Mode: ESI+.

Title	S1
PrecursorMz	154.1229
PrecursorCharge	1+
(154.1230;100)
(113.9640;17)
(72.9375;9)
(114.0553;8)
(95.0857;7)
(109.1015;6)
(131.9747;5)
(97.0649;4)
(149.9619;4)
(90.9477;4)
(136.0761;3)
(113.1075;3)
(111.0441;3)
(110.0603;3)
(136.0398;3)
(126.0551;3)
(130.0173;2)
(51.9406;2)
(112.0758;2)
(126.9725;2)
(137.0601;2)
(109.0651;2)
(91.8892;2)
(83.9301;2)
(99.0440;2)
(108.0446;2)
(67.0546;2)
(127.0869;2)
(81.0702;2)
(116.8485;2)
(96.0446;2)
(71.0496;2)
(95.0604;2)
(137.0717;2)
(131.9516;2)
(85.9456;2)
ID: Tentative composition C9H16NO+. It comes off at 4.2 min.

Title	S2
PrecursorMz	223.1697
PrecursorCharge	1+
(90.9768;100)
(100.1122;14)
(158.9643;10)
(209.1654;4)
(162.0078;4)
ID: Tentative composition C14H23O2+. A better scan would help confirm this. Much of the strong signal is not assigned to this ion. It comes off at 4.3 min.

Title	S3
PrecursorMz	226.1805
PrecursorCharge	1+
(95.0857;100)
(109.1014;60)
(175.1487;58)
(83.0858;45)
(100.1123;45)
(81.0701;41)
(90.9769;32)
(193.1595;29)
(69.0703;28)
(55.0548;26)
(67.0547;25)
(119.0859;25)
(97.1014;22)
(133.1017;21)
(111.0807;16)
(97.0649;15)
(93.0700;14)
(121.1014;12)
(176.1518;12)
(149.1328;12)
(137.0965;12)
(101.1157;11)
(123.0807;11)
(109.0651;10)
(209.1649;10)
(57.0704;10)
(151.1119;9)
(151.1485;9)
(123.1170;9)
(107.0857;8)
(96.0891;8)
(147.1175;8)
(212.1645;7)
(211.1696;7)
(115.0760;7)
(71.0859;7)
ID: Tentative composition C13H24NO2+. (p = 0.85). It comes off at 4.3 min.
Peak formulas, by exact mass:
55.0548 = C4H7+
57.0704 = C4H9+
67.0547 = C5H7+
69.0703 = C5H9+
71.0859 = C5H11+
81.0701 = C6H9+
83.0858 = C6H11+
93.0700 = C7H9+
95.0857 = C7H11+
97.0649 = C6H9O+
97.1014 = C7H13+
100.1123 = C6H14N+
107.0857 = C8H11+
109.0651 = C7H9O+
109.1014 = C8H13+
111.0807 = C7H11O+
115.0760 = C6H11O2+
119.0859 = C9H11+
121.1014 = C9H13+
123.0807 = C8H11O+
123.1170 = C9H15+
133.1017 = C10H13+ (loss of C3H11NO2)
137.0965 = C9H13O+ (loss of C4H11NO)
147.1175 = C11H15+ (loss of C2H9NO2)
149.1328 = C11H17+ (loss of C2H7NO2)
151.1119 = C10H15O+ (loss of C3H9NO)
151.1485 = C11H19+ (loss of C2H5NO2)
212.1645 = C12H22NO2+ (loss of CH2)

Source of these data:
MS platform: Q Exactive
Run type: blank
Dataset: IBD Stool Samples Metabolomics
